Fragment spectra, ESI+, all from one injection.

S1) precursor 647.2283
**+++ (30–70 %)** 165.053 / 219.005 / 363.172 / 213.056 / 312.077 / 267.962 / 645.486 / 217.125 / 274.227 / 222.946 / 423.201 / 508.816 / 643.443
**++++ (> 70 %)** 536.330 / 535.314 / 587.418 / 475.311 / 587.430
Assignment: Ion formula probably C30H40NaO14+. Some main peaks are unassigned, so the spectrum may be mixed. It comes off at 8.2 min.

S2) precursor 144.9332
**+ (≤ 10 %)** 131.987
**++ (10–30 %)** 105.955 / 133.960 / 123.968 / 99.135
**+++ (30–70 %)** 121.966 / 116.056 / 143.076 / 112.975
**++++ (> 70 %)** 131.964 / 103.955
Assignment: Likely inorganic or metal-containing ion. (p = 0.80). It comes off at 8.3 min.

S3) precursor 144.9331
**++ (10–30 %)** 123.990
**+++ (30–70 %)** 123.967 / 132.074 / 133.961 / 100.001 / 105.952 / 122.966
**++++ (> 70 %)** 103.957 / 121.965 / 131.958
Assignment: Likely inorganic or metal-containing ion. (p = 0.80). It comes off at 8.3 min.

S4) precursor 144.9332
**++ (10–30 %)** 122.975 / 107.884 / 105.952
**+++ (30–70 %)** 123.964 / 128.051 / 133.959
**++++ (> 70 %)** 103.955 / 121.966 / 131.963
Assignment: Likely inorganic or metal-containing ion. (p = 0.80). It comes off at 8.5 min.

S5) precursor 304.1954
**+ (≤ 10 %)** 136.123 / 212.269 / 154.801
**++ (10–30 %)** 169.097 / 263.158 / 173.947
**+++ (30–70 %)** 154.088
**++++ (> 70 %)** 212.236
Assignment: Candidate ion formulas, none certain: C15H30NO3S+ 0.20. It comes off at 8.5 min.

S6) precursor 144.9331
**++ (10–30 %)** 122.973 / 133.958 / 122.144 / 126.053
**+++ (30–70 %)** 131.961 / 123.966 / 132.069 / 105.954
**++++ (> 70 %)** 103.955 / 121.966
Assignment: Likely inorganic or metal-containing ion. (p = 0.80). It comes off at 8.6 min.

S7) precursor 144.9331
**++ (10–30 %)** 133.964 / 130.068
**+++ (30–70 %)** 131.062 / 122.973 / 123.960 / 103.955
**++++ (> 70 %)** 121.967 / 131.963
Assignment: Likely inorganic or metal-containing ion. (p = 0.80). It comes off at 8.6 min.

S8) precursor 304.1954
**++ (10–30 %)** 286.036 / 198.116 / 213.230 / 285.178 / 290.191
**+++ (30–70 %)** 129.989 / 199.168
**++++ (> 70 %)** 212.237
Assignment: Candidate ion formulas, none certain: C15H30NO3S+ 0.20. It comes off at 8.6 min.

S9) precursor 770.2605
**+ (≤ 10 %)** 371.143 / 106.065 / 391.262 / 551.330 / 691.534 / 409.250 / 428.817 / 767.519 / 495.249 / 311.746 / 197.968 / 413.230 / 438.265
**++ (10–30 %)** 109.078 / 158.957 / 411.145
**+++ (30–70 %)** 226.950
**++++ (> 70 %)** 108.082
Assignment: Small ions: 109.078 C6H9N2+, 108.082 C7H10N+. It comes off at 8.6 min.

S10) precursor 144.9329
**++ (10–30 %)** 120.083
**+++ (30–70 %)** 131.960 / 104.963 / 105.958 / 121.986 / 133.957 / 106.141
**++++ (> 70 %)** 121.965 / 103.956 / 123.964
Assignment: Likely inorganic or metal-containing ion. (p = 0.80). It comes off at 8.8 min.

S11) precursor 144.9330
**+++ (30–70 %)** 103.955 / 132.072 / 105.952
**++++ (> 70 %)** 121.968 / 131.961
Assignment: Likely inorganic or metal-containing ion. (p = 0.80). It comes off at 8.9 min.

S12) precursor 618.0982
**++ (10–30 %)** 316.062 / 299.023 / 523.225 / 334.073 / 524.229 / 409.151 / 238.107 [C12H16NO4+] / 237.106 / 287.104 / 281.070 / 218.921 [C2HCl2N2O6+] / 522.221 / 337.343
**+++ (30–70 %)** 521.221 / 335.073 / 317.054
**++++ (> 70 %)** 333.067 / 315.056
Assignment: Likely formula C29H26Cl3N3O6 ([M+H]+, ion C29H27Cl3N3O6+). (p = 0.75). It comes off at 9.0 min.
Structure candidates for C29H26Cl3N3O6 [M+H]+, most likely first: CC(C)(O)c1onc(-c2c(Cl)cccc2Cl)c1COc1ccc(C2(O)CCN(c3ccc(C(=O)O)cn3)C2)c(Cl)c1: 0.21; CC(C)(O)c1onc(-c2cccc(Cl)c2Cl)c1COc1ccc(C2(O)CCN(c3ccc(C(=O)O)cn3)C2)c(Cl)c1: 0.17; something else: 0.62

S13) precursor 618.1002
**++ (10–30 %)** 226.955 / 299.022 / 578.327 / 523.220 / 254.069 / 405.298 / 507.179 / 100.114 [C6H14N+] / 577.335
**+++ (30–70 %)** 242.950 / 521.223 / 240.957 / 335.064 / 522.221 / 579.333 / 317.051
**++++ (> 70 %)** 315.059 / 333.067
Assignment: Ion formula probably C29H27Cl3N3O6+. A better scan would help confirm this. (p = 0.73). It comes off at 9.0 min.
Structure candidates for C29H26Cl3N3O6 [M+H]+, most likely first: CC(C)(O)c1onc(-c2c(Cl)cccc2Cl)c1COc1ccc(C2(O)CCN(c3ccc(C(=O)O)cn3)C2)c(Cl)c1: 0.13; CC(C)(O)c1onc(-c2cccc(Cl)c2Cl)c1COc1ccc(C2(O)CCN(c3ccc(C(=O)O)cn3)C2)c(Cl)c1: 0.11; something else: 0.76

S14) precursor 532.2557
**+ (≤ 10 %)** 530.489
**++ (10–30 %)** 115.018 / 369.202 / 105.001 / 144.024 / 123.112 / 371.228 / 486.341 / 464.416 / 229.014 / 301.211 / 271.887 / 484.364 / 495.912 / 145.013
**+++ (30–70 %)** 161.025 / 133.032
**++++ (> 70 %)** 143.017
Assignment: Candidate ion formulas, none certain: C25H42NO9S+ 0.10. It comes off at 9.1 min.

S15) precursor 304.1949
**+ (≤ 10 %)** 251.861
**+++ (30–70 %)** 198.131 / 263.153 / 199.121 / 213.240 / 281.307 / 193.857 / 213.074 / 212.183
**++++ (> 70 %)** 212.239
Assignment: Candidate ion formulas, none certain: C15H30NO3S+ 0.17. It comes off at 9.2 min.

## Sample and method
Acquired on: maXis
Study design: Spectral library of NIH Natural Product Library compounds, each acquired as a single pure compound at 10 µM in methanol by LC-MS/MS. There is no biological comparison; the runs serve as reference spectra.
Run details: material: natural product library compound MLS001140850; method: Bruker maXis qTOF, positive ESI, C18 reversed phase LC-MS/MS; run type: standard
Title: NIH Natural Products Library
MassIVE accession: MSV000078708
